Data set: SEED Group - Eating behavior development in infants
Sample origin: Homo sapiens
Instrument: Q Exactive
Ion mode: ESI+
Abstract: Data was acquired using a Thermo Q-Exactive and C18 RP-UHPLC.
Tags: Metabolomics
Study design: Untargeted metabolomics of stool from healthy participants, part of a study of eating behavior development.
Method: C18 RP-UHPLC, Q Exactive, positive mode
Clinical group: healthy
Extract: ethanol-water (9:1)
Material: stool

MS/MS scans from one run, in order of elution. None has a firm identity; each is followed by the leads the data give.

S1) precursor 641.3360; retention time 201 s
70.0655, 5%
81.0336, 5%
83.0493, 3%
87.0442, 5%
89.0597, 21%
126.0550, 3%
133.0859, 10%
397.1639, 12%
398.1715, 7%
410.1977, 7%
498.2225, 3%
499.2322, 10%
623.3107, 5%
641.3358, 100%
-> Low-mass fragments fit 126.0550 C6H8NO2+, 89.0597 C4H9O2+, 87.0442 C4H7O2+, 83.0493 C5H7O+, 81.0336 C5H5O+, 70.0655 C4H8N+. Commonly read as 89.0597 (polyethylene glycol unit), 70.0655 (proline immonium), though other structures fit.

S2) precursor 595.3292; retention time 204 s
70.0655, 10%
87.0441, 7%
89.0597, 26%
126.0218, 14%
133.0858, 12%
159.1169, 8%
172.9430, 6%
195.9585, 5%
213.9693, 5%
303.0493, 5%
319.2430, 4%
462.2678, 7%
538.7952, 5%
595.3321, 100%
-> Low-mass fragments fit 159.1169 C12H15+, 89.0597 C4H9O2+, 87.0441 C4H7O2+, 70.0655 C4H8N+. Commonly read as 89.0597 (polyethylene glycol unit), 70.0655 (proline immonium), though other structures fit.

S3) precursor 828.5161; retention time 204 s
73.0287, 2%
73.0651, 3%
87.0441, 23% = C4H7O2+
89.0597, 100% = C4H9O2+ (piece *CCOCCO)
90.0630, 2%
113.0597, 1%
117.0909, 3%
131.0703, 6% = C6H11O3+
133.0859, 52%
134.0891, 1%
175.0965, 3%
177.1122, 12% = C8H17O4+ (piece *CCOCCOCCOCCO)
221.1386, 2%
447.3467, 2%
-> Likely OCCOCCOCCOCCOCCOCCOCCOCCOCCOCCOCCOCCOCCOCCOCCOCCOCCOCCO (C36H74O19, [M+NH4]+).
Structure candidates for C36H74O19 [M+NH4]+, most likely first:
  OCCOCCOCCOCCOCCOCCOCCOCCOCCOCCOCCOCCOCCOCCOCCOCCOCCOCCO 0.70
  none of these 0.30

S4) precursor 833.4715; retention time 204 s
67.0545, 11% = C5H7+
79.0543, 27% = C6H7+
81.0336, 43% = C5H5O+
81.0699, 19% = C6H9+
83.0492, 21% = C5H7O+
91.0542, 16% = C7H7+
93.0699, 16% = C7H9+
95.0491, 19% = C6H7O+
97.0647, 12% = C6H9O+
105.0697, 14% = C8H9+
107.0491, 12% = C7H7O+
123.0805, 10% = C8H11O+
131.0853, 17% = C10H11+
833.4711, 100% = C36H74NaO19+ (precursor)
-> [M+Na]+ of C36H74O19; best candidate, uncertain: OCCOCCOCCOCCOCCOCCOCCOCCOCCOCCOCCOCCOCCOCCOCCOCCOCCOCCO. Likely class: Organooxygen compounds. This ion alone may not settle the call.

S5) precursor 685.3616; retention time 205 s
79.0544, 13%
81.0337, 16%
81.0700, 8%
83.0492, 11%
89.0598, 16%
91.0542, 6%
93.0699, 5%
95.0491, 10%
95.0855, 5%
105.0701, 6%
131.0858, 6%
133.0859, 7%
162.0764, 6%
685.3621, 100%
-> Low-mass fragments fit 131.0858 C10H11+, 105.0701 C8H9+, 95.0855 C7H11+, 95.0491 C6H7O+, 93.0699 C7H9+, 91.0542 C7H7+, 89.0598 C4H9O2+, 83.0492 C5H7O+, 81.0700 C6H9+, 81.0337 C5H5O+, 79.0544 C6H7+. Commonly read as 91.0542 (benzyl or tropylium), 89.0598 (polyethylene glycol unit), though other structures fit.

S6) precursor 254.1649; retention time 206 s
111.0916, 100% = C6H11N2+ (C10H9N lost)
112.0950, 3%
124.0757, 3%
144.0808, 95% = C10H10N+ (C6H10N2 lost)
145.0842, 4%
254.1651, 71% = C16H20N3+ (precursor)
-> Ion C16H20N3+, likely [M+H]+ of C16H19N3; structure open.

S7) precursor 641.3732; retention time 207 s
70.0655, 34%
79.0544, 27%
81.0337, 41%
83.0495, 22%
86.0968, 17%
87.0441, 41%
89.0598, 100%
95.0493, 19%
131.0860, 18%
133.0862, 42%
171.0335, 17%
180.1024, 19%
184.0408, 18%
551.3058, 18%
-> Low-mass fragments fit 131.0860 C10H11+, 95.0493 C6H7O+, 89.0598 C4H9O2+, 87.0441 C4H7O2+, 86.0968 C5H12N+, 83.0495 C5H7O+, 81.0337 C5H5O+, 79.0544 C6H7+, 70.0655 C4H8N+. Commonly read as 89.0598 (polyethylene glycol unit), 86.0968 (leucine or isoleucine immonium), 70.0655 (proline immonium), though other structures fit.

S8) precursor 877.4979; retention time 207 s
67.0546, 25% = C5H7+
79.0544, 61% = C6H7+
81.0336, 100% = C5H5O+
81.0702, 33% = C6H9+
83.0492, 51% = C5H7O+
91.0542, 31% = C7H7+
93.0699, 31% = C7H9+
95.0492, 42% = C6H7O+
95.0855, 29% = C7H11+
97.0646, 21% = C6H9O+
105.0699, 41% = C8H9+
117.0702, 25% = C9H9+
131.0854, 38% = C10H11+
877.4968, 78% = C40H77O20+ (precursor)
-> Ion C40H77O20+, likely [2M+H]+ of C20H38O10; structure open. This ion alone may not settle the call.

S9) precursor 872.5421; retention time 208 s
73.0650, 3%
79.0544, 2%
81.0336, 3%
87.0441, 26% = C4H7O2+
89.0597, 100% = C4H9O2+ (piece *CCOCCO)
95.0490, 2%
103.0389, 3%
113.0596, 2%
117.0910, 2%
131.0703, 7% = C6H11O3+
133.0859, 53%
175.0965, 4%
177.1121, 11% = C8H17O4+ (piece *CCOCCOCCOCCO)
447.3482, 2%
-> Likely OCCOCCOCCOCCOCCOCCOCCOCCOCCOCCOCCOCCOCCOCCOCCOCCOCCOCCOCCO (C38H78O20, [M+NH4]+). Likely class: Organooxygen compounds.
Structure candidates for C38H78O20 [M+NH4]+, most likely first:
  OCCOCCOCCOCCOCCOCCOCCOCCOCCOCCOCCOCCOCCOCCOCCOCCOCCOCCOCCO 0.73
  none of these 0.27

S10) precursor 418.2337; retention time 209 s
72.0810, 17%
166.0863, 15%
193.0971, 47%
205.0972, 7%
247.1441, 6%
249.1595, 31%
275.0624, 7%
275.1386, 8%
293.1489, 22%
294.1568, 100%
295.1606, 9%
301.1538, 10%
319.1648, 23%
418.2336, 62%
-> Tentative formulas, best first: C22H32N3O5+ (89% of fragment height). If right, neutral C22H31N3O5, [M+H]+. Assuming C22H32N3O5+: fragment formulas: 319.1648 C17H23N2O4+, 301.1538 C17H21N2O3+, 293.1489 C15H21N2O4+, 275.1386 C15H19N2O3+, 249.1595 C14H21N2O2+, 247.1441 C14H19N2O2+, 205.0972 C11H13N2O2+, 193.0971 C10H13N2O2+, 166.0863 C9H12NO2+, 72.0810 C4H10N+.

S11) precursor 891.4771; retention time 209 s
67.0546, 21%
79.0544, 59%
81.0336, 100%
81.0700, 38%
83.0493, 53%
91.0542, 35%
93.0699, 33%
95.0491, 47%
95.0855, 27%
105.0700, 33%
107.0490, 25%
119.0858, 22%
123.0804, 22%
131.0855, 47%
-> Low-mass fragments fit 131.0855 C10H11+, 123.0804 C8H11O+, 119.0858 C9H11+, 107.0490 C7H7O+, 105.0700 C8H9+, 95.0855 C7H11+, 95.0491 C6H7O+, 93.0699 C7H9+, 91.0542 C7H7+, 83.0493 C5H7O+, 81.0700 C6H9+, 81.0336 C5H5O+, 79.0544 C6H7+, 67.0546 C5H7+. Commonly read as 91.0542 (benzyl or tropylium), though other structures fit.

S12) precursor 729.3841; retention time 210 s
79.0544, 69% = C6H7+
81.0336, 100% = C5H5O+
81.0700, 38% = C6H9+
83.0492, 68% = C5H7O+
89.0597, 39% = C4H9O2+
91.0541, 40% = C7H7+
93.0699, 45% = C7H9+
95.0491, 52% = C6H7O+
95.0854, 26% = C7H11+
97.0649, 28% = C6H9O+
105.0697, 43% = C8H9+
107.0490, 27% = C7H7O+
131.0854, 47% = C10H11+
729.3895, 38% = C31H62NaO17+ (precursor)
-> Tentative composition C31H62NaO17+. This ion alone may not settle the call.

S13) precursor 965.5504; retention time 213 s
67.0545, 24% = C5H7+
79.0543, 53% = C6H7+
81.0336, 100% = C5H5O+
81.0700, 34% = C6H9+
83.0492, 52% = C5H7O+
91.0542, 42% = C7H7+
93.0698, 31% = C7H9+
95.0492, 48% = C6H7O+
95.0854, 23% = C7H11+
105.0699, 29% = C8H9+
107.0491, 22% = C7H7O+
117.0700, 23% = C9H9+
119.0855, 22% = C9H11+
131.0856, 43% = C10H11+
-> Ion C44H85O22+, likely [2M+H]+ of C22H42O11; structure open. This ion alone may not settle the call.

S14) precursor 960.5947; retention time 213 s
73.0650, 3%
79.0544, 3%
81.0336, 4% = C5H5O+
83.0491, 2%
87.0441, 29% = C4H7O2+
89.0597, 100% = C4H9O2+ (piece *CCOCCO)
95.0490, 2%
113.0596, 2%
117.0910, 3%
131.0703, 7% = C6H11O3+
133.0859, 53%
175.0967, 4% = C8H15O4+
177.1122, 12% = C8H17O4+ (piece *CCOCCOCCOCCO)
447.3468, 4%
-> Likely OCCOCCOCCOCCOCCOCCOCCOCCOCCOCCOCCOCCOCCOCCOCCOCCOCCOCCOCCOCCOCCO (C42H86O22, [M+NH4]+). A better scan would help confirm this.
Structure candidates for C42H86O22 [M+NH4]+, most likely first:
  OCCOCCOCCOCCOCCOCCOCCOCCOCCOCCOCCOCCOCCOCCOCCOCCOCCOCCOCCOCCOCCO 0.72
  none of these 0.28

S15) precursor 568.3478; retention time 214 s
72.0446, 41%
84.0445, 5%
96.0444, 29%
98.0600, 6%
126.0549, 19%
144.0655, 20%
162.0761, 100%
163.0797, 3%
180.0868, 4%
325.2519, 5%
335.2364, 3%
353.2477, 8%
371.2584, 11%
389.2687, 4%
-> Tentative formulas, best first: C30H50NO9+ (90% of fragment height). Assuming C30H50NO9+: peaks explained: 371.2584 C24H35O3+, 325.2519 C23H33O+, 162.0761 C6H12NO4+.

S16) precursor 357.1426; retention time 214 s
70.0654, 10% = C4H8N+
81.0700, 9% = C6H9+
86.0965, 7% = C5H12N+
87.0441, 6% = C4H7O2+
89.0597, 7%
95.0855, 4% = C7H11+
124.0757, 6% = C7H10NO+
155.0312, 5% = C5H8NaO4+
275.0620, 7%
281.1255, 42% = C15H18N2NaO2+ (C2H4O3 lost)
293.0721, 4%
325.1156, 100% = C16H18N2NaO4+ (CH4O lost)
326.1195, 7%
357.1423, 53% = C17H22N2NaO5+ (precursor)
-> Ion C17H22N2NaO5+, likely [M+Na]+ of C17H22N2O5; structure open. A better scan would help confirm this.

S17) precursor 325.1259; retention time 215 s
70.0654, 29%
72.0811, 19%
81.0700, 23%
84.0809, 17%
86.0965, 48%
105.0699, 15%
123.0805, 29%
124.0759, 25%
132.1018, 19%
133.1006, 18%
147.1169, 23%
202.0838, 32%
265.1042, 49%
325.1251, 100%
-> Mass differences fit C2H4O2 to 265.1042. Low-mass fragments fit 147.1169 C11H15+, 132.1018 C6H14NO2+, 124.0759 C7H10NO+, 123.0805 C8H11O+, 105.0699 C8H9+, 86.0965 C5H12N+, 84.0809 C5H10N+, 81.0700 C6H9+, 72.0811 C4H10N+, 70.0654 C4H8N+. Commonly read as 86.0965 (leucine or isoleucine immonium), 84.0809 (lysine or pipecolate immonium), 70.0654 (proline immonium), though other structures fit.

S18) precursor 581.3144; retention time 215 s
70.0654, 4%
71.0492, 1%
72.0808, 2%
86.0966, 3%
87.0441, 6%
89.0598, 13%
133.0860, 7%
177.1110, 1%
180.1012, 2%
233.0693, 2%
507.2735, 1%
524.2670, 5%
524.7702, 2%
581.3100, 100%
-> Low-mass fragments fit 89.0598 C4H9O2+, 87.0441 C4H7O2+, 86.0966 C5H12N+, 72.0808 C4H10N+, 71.0492 C4H7O+, 70.0654 C4H8N+. Commonly read as 89.0598 (polyethylene glycol unit), 86.0966 (leucine or isoleucine immonium), 70.0654 (proline immonium), though other structures fit.

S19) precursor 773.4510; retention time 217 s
79.0544, 60% = C6H7+
81.0336, 100% = C5H5O+
81.0700, 34% = C6H9+
83.0492, 61% = C5H7O+
91.0542, 38% = C7H7+
93.0699, 31% = C7H9+
95.0491, 40% = C6H7O+
105.0699, 37% = C8H9+
126.0550, 46%
131.0855, 41% = C10H11+
138.0549, 39%
162.0761, 31%
204.0867, 62%
773.4518, 33% = C34H70NaO17+ (precursor)
-> Tentative composition C34H70NaO17+. This ion alone may not settle the call.

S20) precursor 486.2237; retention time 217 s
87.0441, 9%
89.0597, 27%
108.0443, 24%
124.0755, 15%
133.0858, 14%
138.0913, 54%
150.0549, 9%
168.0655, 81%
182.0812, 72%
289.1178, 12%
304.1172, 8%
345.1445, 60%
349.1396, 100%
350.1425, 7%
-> Low-mass fragments fit 168.0655 C8H10NO3+, 138.0913 C8H12NO+, 124.0755 C7H10NO+, 108.0443 C6H6NO+, 89.0597 C4H9O2+, 87.0441 C4H7O2+. Commonly read as 89.0597 (polyethylene glycol unit), though other structures fit. Tentative formulas, best first: C25H32N3O7+ (97% of fragment height).

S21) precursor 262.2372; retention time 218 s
57.0703, 2%
70.0654, 4% = C4H8N+ (C10H24O3 lost)
71.0858, 2%
88.0757, 12% = C4H10NO+ (C10H22O2 lost)
102.0913, 7% = C5H12NO+ (C9H20O2 lost)
124.0759, 1%
125.0961, 3% = C8H13O+ (C6H19NO2 lost)
185.1171, 1%
200.2008, 55% = C12H26NO+ (piece *CCN(CCO)CCCCCCCC)
201.2043, 3%
239.0462, 1%
244.2268, 4% = C14H30NO2+ (H2O lost)
244.9356, 2%
262.2374, 100% = C14H32NO3+ (precursor)
-> Likely 2-[2-(2-hydroxyethoxy)ethyl-octylamino]ethanol, CCCCCCCCN(CCO)CCOCCO (C14H31NO3, [M+H]+). Likely class: Organonitrogen compounds.
Structure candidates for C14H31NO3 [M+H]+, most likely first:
  2-[2-(2-hydroxyethoxy)ethyl-octylamino]ethanol, CCCCCCCCN(CCO)CCOCCO 0.70
  none of these 0.30

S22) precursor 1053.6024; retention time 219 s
67.0545, 24% = C5H7+
79.0544, 71% = C6H7+
81.0336, 100% = C5H5O+
81.0699, 38% = C6H9+
83.0492, 50% = C5H7O+
91.0542, 34% = C7H7+
93.0698, 30% = C7H9+
95.0491, 62% = C6H7O+
95.0855, 26% = C7H11+
97.0648, 38% = C6H9O+
105.0699, 49% = C8H9+
107.0491, 29% = C7H7O+
117.0697, 28% = C9H9+
131.0856, 53% = C10H11+
-> [M+Na]+ of C46H94O24; best candidate, uncertain: OCCOCCOCCOCCOCCOCCOCCOCCOCCOCCOCCOCCOCCOCCOCCOCCOCCOCCOCCOCCOCCOCCOCCO. This ion alone may not settle the call.

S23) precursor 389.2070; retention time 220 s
89.0597, 2%
126.0913, 1%
162.0913, 20% = C10H12NO+
180.1018, 11% = C10H14NO2+
204.1019, 2%
222.1125, 100% = C12H16NO3+ (C9H13NO2 lost)
223.1158, 6%
264.1226, 15% = C14H18NO4+ (C7H11NO lost)
-> Tentative composition C21H29N2O5+. A better scan would help confirm this.

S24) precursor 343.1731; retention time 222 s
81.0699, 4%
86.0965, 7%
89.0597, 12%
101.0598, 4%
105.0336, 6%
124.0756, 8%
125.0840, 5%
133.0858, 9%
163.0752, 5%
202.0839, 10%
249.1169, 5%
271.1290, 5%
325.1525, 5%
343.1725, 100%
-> Low-mass fragments fit 124.0756 C7H10NO+, 101.0598 C5H9O2+, 89.0597 C4H9O2+, 86.0965 C5H12N+, 81.0699 C6H9+. Commonly read as 89.0597 (polyethylene glycol unit), 86.0965 (leucine or isoleucine immonium), though other structures fit.

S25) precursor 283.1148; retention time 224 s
69.0700, 2% = C5H9+
81.0700, 4% = C6H9+
89.0597, 22% = C4H9O2+ (C8H11NaO4 lost)
95.0854, 4% = C7H11+ (C5H9NaO6 lost)
121.1012, 2% = C9H13+ (C3H7NaO6 lost)
123.0804, 4% = C8H11O+ (C4H9NaO5 lost)
124.0758, 2%
133.0859, 9%
141.0911, 2% = C8H13O2+ (C4H7NaO4 lost)
163.0732, 4% = C8H12NaO2+ (C4H8O4 lost)
223.0941, 24% = C10H16NaO4+ (C2H4O2 lost)
236.9492, 3%
259.9661, 2%
283.1147, 100% = C12H20NaO6+ (precursor)
-> Ion C12H20NaO6+, likely [M+Na]+ of C12H20O6; structure open.

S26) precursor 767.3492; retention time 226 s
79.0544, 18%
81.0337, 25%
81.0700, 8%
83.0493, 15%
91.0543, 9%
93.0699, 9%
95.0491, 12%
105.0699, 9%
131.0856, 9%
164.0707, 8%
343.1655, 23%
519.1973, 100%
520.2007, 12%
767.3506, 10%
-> Low-mass fragments fit 131.0856 C10H11+, 105.0699 C8H9+, 95.0491 C6H7O+, 93.0699 C7H9+, 91.0543 C7H7+, 83.0493 C5H7O+, 81.0700 C6H9+, 81.0337 C5H5O+, 79.0544 C6H7+.

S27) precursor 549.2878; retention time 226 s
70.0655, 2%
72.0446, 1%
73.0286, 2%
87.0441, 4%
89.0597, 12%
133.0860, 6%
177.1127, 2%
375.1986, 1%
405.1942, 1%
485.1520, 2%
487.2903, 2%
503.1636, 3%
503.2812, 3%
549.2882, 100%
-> Mass differences fit CH2O2 to 503.2812. Low-mass fragments fit 89.0597 C4H9O2+, 87.0441 C4H7O2+, 73.0286 C3H5O2+, 72.0446 C3H6NO+, 70.0655 C4H8N+. Commonly read as 89.0597 (polyethylene glycol unit), 70.0655 (proline immonium), though other structures fit.

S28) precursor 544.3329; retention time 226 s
73.0286, 4% = C3H5O2+
83.0856, 7% = C6H11+
87.0441, 10% = C4H7O2+
89.0597, 50% = C4H9O2+
111.0804, 4% = C7H11O+
133.0859, 24%
177.1123, 6% = C8H17O4+
183.1016, 6% = C10H15O3+
199.1331, 4%
201.1121, 100% = C10H17O4+
202.1155, 5%
245.1383, 28% = C12H21O5+
289.1640, 11% = C14H25O6+
333.1902, 5%
-> [M+NH4]+ of C24H46O12; best candidate, uncertain: O=C(CCCCCCC(=O)OCCOCCOCCOCCO)OCCOCCOCCOCCO. Likely class: Fatty Acyls.
Structure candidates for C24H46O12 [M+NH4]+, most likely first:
  O=C(CCCCCCC(=O)OCCOCCOCCOCCO)OCCOCCOCCOCCO 0.60
  none of these 0.40

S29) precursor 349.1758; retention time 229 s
124.0756, 1%
133.0995, 1%
138.0914, 1%
212.1069, 1%
214.1232, 2%
229.1335, 10% = C14H17N2O+ (C4H8O4 lost)
240.1016, 1%
257.1283, 100% = C15H17N2O2+ (C3H8O3 lost)
258.1316, 7%
259.1439, 6% = C15H19N2O2+ (C3H6O3 lost)
285.1228, 13% = C16H17N2O3+ (C2H8O2 lost)
286.1258, 1%
303.1333, 51% = C16H19N2O4+ (C2H6O lost)
304.1364, 4%
-> Ion C18H25N2O5+, likely [M+H]+ of C18H24N2O5; structure open.
